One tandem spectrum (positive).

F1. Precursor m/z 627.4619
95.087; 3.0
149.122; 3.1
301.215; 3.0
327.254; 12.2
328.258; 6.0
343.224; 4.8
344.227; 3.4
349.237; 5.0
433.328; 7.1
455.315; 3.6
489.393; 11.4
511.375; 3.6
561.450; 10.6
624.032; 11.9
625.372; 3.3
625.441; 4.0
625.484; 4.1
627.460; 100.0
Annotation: Ion formula probably C37H64NaO6+. A better scan would help confirm this. RT = 11.4 min

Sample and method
Source given for the study: food metagenome
Mass spectrometer: maXis
Preparation in this study: Ethanol extraction of food; C18 reversed-phase UHPLC, Bruker maXis Impact QTOF, positive polarity LC-MS/MS.
Study design: Untargeted LC-MS/MS metabolomics of commercial candy and confectionery products from the Global FoodOmics project. Each food item is extracted with ethanol and compared across product types; blanks and a standard mix are included.
Extract: ethanol
Material: TWIX_Chocolate_Fudge_Cookie_Bars
Method: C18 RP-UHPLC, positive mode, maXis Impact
Project: GFOP - Food - Plate23 candy complex
Repository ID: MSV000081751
